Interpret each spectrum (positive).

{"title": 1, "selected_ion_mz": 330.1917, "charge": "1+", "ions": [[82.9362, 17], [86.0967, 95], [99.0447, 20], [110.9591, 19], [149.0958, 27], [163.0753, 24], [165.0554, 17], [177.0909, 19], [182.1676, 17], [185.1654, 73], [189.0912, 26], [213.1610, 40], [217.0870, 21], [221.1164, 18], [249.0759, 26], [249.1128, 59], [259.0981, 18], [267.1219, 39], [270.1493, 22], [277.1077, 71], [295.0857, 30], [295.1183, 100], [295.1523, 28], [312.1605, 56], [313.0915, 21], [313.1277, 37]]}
Best ion formula, uncertain: C16H28NO6+. A better scan would help confirm this. It comes off at 223 s.

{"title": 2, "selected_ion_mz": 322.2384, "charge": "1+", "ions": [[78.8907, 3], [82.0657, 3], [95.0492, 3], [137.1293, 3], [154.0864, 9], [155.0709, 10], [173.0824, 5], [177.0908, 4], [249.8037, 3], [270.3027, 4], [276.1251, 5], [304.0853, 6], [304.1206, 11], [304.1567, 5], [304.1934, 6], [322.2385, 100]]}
Best ion formula, uncertain: C19H32NO3+. A better scan would help confirm this. It comes off at 206 s.

{"title": 3, "selected_ion_mz": 279.1709, "charge": "1+", "ions": [[81.0702, 1, "C6H9+"], [118.0653, 1, "C8H8N+"], [119.0855, 1, "C9H11+"], [120.0808, 3, "C8H10N+"], [121.0652, 1, "C8H9O+"], [131.0855, 1, "C10H11+"], [146.0968, 8, "C10H12N+"], [147.0803, 1, "C10H11O+"], [149.0237, 17, "C8H5O3+"], [159.0808, 1, "C11H11O+"], [161.0965, 1, "C11H13O+"], [173.0962, 2, "C12H13O+"], [174.0912, 3, "C11H12NO+"], [187.1126, 1, "C13H15O+"], [191.1075, 1, "C12H15O2+"], [192.1025, 5, "C11H14NO2+"], [201.0915, 1, "C13H13O2+"], [215.1063, 1, "C14H15O2+"], [216.1035, 1], [219.0585, 1], [230.0808, 5], [233.1164, 1], [233.1660, 7, "C14H21N2O+"], [247.1443, 1, "C14H19N2O2+"], [248.0924, 18], [261.1227, 4], [261.1503, 1], [279.1707, 100, "precursor"]]}
Best ion formula, uncertain: C15H23N2O3+. The call may need more than this one scan. Confidence 0.62. It comes off at 206 s.

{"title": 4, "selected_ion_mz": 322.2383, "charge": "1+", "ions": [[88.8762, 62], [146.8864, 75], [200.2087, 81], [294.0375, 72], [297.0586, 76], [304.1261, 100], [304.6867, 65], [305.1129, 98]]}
Best ion formula, uncertain: C19H32NO3+. It comes off at 130 s.

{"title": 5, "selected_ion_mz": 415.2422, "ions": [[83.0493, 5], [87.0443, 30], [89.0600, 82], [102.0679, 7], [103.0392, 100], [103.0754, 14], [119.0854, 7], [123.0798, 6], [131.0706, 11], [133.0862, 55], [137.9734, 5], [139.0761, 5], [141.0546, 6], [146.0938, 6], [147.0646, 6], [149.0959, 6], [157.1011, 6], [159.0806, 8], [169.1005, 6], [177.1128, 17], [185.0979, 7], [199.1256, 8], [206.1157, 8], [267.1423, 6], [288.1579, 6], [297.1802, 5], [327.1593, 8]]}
Small ions: 159.0806 C11H11O+, 157.1011 C12H13+, 141.0546 C7H9O3+, 139.0761 C8H11O2+, 133.0862 C6H13O3+, 131.0706 C6H11O3+, 119.0854 C9H11+, 103.0754 C5H11O2+, 103.0392 C4H7O3+, 89.0600 C4H9O2+, 87.0443 C4H7O2+, 83.0493 C5H7O+. Often a marker: 133.0862 (polyethylene glycol unit), 89.0600 (polyethylene glycol unit); isomers are possible. Formula: undetermined. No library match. It comes off at 316 s.

{"title": 6, "selected_ion_mz": 271.1157, "charge": "1+", "ions": [[81.0703, 4, "C6H9+"], [93.0701, 3, "C7H9+"], [95.0857, 3, "C7H11+"], [99.0444, 3, "C5H7O2+"], [109.0650, 4, "C7H9O+"], [111.0807, 3, "C7H11O+"], [119.0857, 3, "C9H11+"], [123.0806, 4, "C8H11O+"], [125.0609, 3, "C7H9O2+"], [133.0652, 2, "C9H9O+"], [141.0545, 2, "C7H9O3+"], [145.1019, 2, "C11H13+"], [151.0761, 3, "C9H11O2+"], [151.1113, 2, "C10H15O+"], [163.0736, 11, "C8H12NaO2+"], [165.0917, 5, "C10H13O2+"], [169.1009, 3], [175.0758, 4, "C11H11O2+"], [179.0709, 4, "C10H11O3+"], [189.0910, 5], [193.0865, 4, "C11H13O3+"], [195.0992, 5, "C9H16NaO3+"], [207.1020, 9], [226.1462, 3], [235.0974, 3], [235.1331, 4], [253.1031, 4], [271.1159, 100, "precursor"]]}
Best ion formula, uncertain: C11H20NaO6+. Another ion of the same compound would help confirm this. Confidence 0.88. It comes off at 253 s.

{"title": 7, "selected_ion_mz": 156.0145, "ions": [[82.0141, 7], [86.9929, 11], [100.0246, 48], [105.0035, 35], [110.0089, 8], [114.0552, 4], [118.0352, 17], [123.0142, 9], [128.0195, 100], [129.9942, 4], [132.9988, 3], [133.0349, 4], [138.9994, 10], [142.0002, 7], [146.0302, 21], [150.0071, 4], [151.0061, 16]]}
Likely magnesium adduct ion: MgC4H6NO4+. Confidence 0.95. It comes off at 36 s.

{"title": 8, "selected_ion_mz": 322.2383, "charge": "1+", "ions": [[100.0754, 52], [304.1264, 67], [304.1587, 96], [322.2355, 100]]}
Best ion formula, uncertain: C19H32NO3+. It comes off at 77 s.

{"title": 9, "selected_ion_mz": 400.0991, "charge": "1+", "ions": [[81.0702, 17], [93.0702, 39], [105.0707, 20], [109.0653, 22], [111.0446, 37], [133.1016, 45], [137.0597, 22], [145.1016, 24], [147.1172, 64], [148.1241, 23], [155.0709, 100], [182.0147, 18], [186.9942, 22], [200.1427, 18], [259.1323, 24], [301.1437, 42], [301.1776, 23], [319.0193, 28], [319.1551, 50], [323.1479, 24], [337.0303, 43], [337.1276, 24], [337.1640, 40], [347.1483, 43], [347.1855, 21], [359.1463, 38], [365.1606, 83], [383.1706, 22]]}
Small ions: 155.0709 C8H11O3+, 147.1172 C11H15+, 145.1016 C11H13+, 133.1016 C10H13+, 111.0446 C6H7O2+, 109.0653 C7H9O+, 93.0702 C7H9+, 81.0702 C6H9+. Formula: undetermined. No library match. It comes off at 357 s.

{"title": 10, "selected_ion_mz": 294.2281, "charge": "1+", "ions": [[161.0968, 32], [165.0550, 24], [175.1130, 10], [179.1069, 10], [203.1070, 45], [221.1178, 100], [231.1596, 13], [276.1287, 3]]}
Best ion formula, uncertain: C14H32NO5+. Another ion of the same compound would help confirm this. Much of the strong signal is not assigned to this ion. It comes off at 329 s.

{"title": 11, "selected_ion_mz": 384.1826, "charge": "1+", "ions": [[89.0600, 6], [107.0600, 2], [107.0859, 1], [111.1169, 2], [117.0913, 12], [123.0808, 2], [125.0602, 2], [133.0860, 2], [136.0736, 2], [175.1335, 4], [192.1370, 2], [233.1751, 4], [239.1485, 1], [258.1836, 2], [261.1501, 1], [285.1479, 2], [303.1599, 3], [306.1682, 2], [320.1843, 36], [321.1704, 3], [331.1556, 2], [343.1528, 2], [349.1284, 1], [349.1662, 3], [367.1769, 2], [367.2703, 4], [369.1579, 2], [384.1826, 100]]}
Small ions: 133.0860 C6H13O3+, 117.0913 C6H13O2+, 89.0600 C4H9O2+. Often a marker: 89.0600 (polyethylene glycol unit); isomers are possible. Formula: undetermined. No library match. It comes off at 370 s.

{"title": 12, "selected_ion_mz": 406.2149, "charge": "1+", "ions": [[79.0546, 2], [91.0544, 10, "C7H7+"], [93.0703, 4, "C7H9+"], [95.0859, 4, "C7H11+"], [105.0704, 3, "C8H9+"], [113.0157, 6, "C6H6Cl+"], [119.0858, 13, "C9H11+"], [136.1128, 5, "C9H14N+"], [188.1440, 4, "C13H18N+"], [211.1490, 2], [216.1390, 7, "C14H18NO+"], [232.1346, 3], [234.1507, 2], [306.1261, 2], [388.2047, 73, "C23H31ClNO2+"], [406.2163, 100, "precursor"]]}
Likely formula C23H32ClNO3 ([M+H]+, ion C23H33ClNO3+). Confidence 0.90. It comes off at 336 s.
Structure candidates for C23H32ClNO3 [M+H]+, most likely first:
  halichlorine, CC1C=CC(O)C=C(Cl)CCOC(=O)C2=CCC3CCCC4(CCCC14)N3C2 (19%)
  none of these (81%)

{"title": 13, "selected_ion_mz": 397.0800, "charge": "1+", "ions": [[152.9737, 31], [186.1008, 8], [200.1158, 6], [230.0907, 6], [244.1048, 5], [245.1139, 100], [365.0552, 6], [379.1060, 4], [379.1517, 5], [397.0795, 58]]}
Ranked ion formulas (unconfirmed): C17H18ClN2O7+ (64% of fragment height). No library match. It comes off at 170 s.

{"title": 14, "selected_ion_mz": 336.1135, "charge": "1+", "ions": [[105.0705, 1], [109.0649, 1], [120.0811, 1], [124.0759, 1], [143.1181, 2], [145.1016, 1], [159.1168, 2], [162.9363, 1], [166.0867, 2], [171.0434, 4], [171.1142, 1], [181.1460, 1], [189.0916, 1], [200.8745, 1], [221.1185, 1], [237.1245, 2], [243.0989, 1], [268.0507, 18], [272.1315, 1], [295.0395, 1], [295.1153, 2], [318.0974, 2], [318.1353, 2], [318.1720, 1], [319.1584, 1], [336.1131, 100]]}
Losses from the precursor: C5H8 to 268.0507. Small ions: 166.0867 C9H12NO2+, 145.1016 C11H13+, 143.1181 C7H15N2O+, 124.0759 C7H10NO+, 120.0811 C8H10N+, 109.0649 C7H9O+. Formula: undetermined. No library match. It comes off at 237 s.

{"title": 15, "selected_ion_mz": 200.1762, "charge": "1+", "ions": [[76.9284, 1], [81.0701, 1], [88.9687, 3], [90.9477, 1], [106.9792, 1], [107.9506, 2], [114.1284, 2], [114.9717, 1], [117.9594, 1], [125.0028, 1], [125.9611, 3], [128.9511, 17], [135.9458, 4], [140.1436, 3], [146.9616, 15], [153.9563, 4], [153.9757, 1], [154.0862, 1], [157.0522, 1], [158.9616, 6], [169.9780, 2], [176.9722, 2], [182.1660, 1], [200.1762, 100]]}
Best ion formula, uncertain: C10H22N3O+. The call may need more than this one scan. It comes off at 308 s.

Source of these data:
Source given for the study: environmental samples
Mass spectrometer: Q Exactive
Preparation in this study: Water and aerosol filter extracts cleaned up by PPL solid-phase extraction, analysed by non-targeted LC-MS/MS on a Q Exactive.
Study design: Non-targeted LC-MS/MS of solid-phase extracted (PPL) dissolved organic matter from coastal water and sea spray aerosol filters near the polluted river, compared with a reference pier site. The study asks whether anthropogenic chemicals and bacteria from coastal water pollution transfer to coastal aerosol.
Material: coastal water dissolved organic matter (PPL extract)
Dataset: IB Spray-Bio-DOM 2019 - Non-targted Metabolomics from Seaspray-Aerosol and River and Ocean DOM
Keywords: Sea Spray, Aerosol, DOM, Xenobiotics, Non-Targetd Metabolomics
